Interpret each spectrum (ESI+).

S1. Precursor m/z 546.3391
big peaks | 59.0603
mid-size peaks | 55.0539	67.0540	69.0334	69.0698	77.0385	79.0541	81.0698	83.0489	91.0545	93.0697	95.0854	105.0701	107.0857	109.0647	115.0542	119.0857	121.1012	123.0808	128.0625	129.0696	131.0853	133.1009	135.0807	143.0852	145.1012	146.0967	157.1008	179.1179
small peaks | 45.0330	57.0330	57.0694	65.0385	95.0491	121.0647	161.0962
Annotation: Low-mass fragments fit 146.0967 C10H12N+, 145.1012 C11H13+, 135.0807 C9H11O+, 133.1009 C10H13+, 131.0853 C10H11+, 129.0696 C10H9+, 123.0808 C8H11O+, 121.1012 C9H13+, 119.0857 C9H11+, 115.0542 C9H7+, 109.0647 C7H9O+, 107.0857 C8H11+, 105.0701 C8H9+, 95.0854 C7H11+, 93.0697 C7H9+, 91.0545 C7H7+, 83.0489 C5H7O+, 81.0698 C6H9+, 79.0541 C6H7+, 77.0385 C6H5+, 69.0698 C5H9+, 69.0334 C4H5O+, 67.0540 C5H7+, 59.0603 C2H7N2+, 55.0539 C4H7+. Possible markers: 91.0545 (benzyl or tropylium). No confident formula. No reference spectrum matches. RT 10.2 min.

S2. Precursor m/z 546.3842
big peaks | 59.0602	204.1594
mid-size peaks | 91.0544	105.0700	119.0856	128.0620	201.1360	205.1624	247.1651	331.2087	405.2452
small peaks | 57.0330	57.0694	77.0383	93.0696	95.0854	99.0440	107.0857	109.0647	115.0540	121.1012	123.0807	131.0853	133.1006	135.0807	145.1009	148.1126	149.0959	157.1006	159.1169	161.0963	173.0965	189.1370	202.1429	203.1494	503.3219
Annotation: Low-mass fragments fit 119.0856 C9H11+, 105.0700 C8H9+, 91.0544 C7H7+, 59.0602 C2H7N2+. No confident formula. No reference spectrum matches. RT 10.3 min.

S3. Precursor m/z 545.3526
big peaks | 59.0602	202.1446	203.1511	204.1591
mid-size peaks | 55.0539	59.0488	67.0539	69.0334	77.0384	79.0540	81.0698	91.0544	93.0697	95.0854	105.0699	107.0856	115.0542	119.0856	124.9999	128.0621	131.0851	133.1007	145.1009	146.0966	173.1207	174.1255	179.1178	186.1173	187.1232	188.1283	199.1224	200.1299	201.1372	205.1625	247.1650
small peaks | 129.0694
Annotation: Low-mass fragments fit 146.0966 C10H12N+, 145.1009 C11H13+, 119.0856 C9H11+, 115.0542 C9H7+, 107.0856 C8H11+, 105.0699 C8H9+, 95.0854 C7H11+, 93.0697 C7H9+, 91.0544 C7H7+, 81.0698 C6H9+, 79.0540 C6H7+, 77.0384 C6H5+, 69.0334 C4H5O+, 67.0539 C5H7+, 59.0602 C2H7N2+, 59.0488 C3H7O+, 55.0539 C4H7+. No confident formula. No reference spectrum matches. RT 10.3 min.

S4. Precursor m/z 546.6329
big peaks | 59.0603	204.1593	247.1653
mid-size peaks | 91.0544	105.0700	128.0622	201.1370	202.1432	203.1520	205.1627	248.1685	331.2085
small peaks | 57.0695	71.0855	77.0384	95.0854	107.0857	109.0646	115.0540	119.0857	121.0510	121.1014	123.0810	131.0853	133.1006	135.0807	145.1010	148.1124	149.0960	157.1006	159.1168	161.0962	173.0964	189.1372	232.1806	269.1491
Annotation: Low-mass fragments fit 105.0700 C8H9+, 91.0544 C7H7+, 59.0603 C2H7N2+. No confident formula. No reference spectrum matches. RT 10.4 min.

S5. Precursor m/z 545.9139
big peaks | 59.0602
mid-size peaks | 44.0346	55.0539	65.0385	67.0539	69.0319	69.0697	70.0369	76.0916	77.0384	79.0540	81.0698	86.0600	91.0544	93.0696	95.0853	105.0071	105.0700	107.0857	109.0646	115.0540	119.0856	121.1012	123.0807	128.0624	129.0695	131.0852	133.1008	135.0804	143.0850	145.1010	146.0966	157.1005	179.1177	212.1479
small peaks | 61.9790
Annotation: Low-mass fragments fit 146.0966 C10H12N+, 145.1010 C11H13+, 135.0804 C9H11O+, 133.1008 C10H13+, 131.0852 C10H11+, 129.0695 C10H9+, 123.0807 C8H11O+, 121.1012 C9H13+, 119.0856 C9H11+, 115.0540 C9H7+, 109.0646 C7H9O+, 107.0857 C8H11+, 105.0700 C8H9+, 95.0853 C7H11+, 93.0696 C7H9+, 91.0544 C7H7+, 86.0600 C4H8NO+, 81.0698 C6H9+, 79.0540 C6H7+, 77.0384 C6H5+, 69.0697 C5H9+, 67.0539 C5H7+, 65.0385 C5H5+, 59.0602 C2H7N2+, 55.0539 C4H7+. Possible markers: 91.0544 (benzyl or tropylium). No confident formula. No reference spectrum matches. RT 10.4 min.

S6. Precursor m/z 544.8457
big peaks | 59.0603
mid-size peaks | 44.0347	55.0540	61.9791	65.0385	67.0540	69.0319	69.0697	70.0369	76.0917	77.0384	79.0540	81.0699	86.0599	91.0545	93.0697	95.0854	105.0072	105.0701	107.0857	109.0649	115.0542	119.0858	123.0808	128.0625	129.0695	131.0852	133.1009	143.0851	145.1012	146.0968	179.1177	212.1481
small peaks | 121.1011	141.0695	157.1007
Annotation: Low-mass fragments fit 146.0968 C10H12N+, 145.1012 C11H13+, 133.1009 C10H13+, 131.0852 C10H11+, 129.0695 C10H9+, 123.0808 C8H11O+, 119.0858 C9H11+, 115.0542 C9H7+, 109.0649 C7H9O+, 107.0857 C8H11+, 105.0701 C8H9+, 95.0854 C7H11+, 93.0697 C7H9+, 91.0545 C7H7+, 86.0599 C4H8NO+, 81.0699 C6H9+, 79.0540 C6H7+, 77.0384 C6H5+, 69.0697 C5H9+, 67.0540 C5H7+, 65.0385 C5H5+, 59.0603 C2H7N2+, 55.0540 C4H7+. Possible markers: 91.0545 (benzyl or tropylium). No confident formula. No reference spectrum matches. RT 10.4 min.

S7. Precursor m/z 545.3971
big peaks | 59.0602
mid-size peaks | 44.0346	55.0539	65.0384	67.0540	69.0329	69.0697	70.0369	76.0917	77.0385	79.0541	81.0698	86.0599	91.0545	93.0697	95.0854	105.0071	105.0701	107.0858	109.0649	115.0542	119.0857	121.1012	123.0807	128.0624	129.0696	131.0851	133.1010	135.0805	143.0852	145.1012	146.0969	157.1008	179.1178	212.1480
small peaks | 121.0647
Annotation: Low-mass fragments fit 146.0969 C10H12N+, 145.1012 C11H13+, 143.0852 C11H11+, 135.0805 C9H11O+, 133.1010 C10H13+, 129.0696 C10H9+, 123.0807 C8H11O+, 121.1012 C9H13+, 119.0857 C9H11+, 115.0542 C9H7+, 109.0649 C7H9O+, 107.0858 C8H11+, 105.0701 C8H9+, 95.0854 C7H11+, 93.0697 C7H9+, 91.0545 C7H7+, 86.0599 C4H8NO+, 81.0698 C6H9+, 79.0541 C6H7+, 77.0385 C6H5+, 69.0697 C5H9+, 67.0540 C5H7+, 65.0384 C5H5+, 59.0602 C2H7N2+, 55.0539 C4H7+. Possible markers: 91.0545 (benzyl or tropylium). Tentative formulas, best first: C29H57N2O5S+ (77% of fragment height). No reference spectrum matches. RT 10.4 min.

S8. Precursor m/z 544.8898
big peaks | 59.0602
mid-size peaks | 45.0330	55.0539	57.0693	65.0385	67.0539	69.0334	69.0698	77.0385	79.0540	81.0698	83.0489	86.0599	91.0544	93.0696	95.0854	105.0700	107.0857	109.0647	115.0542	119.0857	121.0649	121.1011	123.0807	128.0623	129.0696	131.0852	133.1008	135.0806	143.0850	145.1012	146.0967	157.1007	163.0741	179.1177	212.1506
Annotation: Low-mass fragments fit 146.0967 C10H12N+, 145.1012 C11H13+, 135.0806 C9H11O+, 131.0852 C10H11+, 129.0696 C10H9+, 123.0807 C8H11O+, 121.1011 C9H13+, 119.0857 C9H11+, 115.0542 C9H7+, 109.0647 C7H9O+, 107.0857 C8H11+, 105.0700 C8H9+, 95.0854 C7H11+, 93.0696 C7H9+, 91.0544 C7H7+, 86.0599 C4H8NO+, 83.0489 C5H7O+, 81.0698 C6H9+, 79.0540 C6H7+, 77.0385 C6H5+, 69.0698 C5H9+, 69.0334 C4H5O+, 67.0539 C5H7+, 65.0385 C5H5+, 59.0602 C2H7N2+, 55.0539 C4H7+. Possible markers: 91.0544 (benzyl or tropylium). No confident formula. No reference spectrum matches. RT 10.5 min.

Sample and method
Organism listed for the study: Water
Material: drinking water passive sampler extract
Method: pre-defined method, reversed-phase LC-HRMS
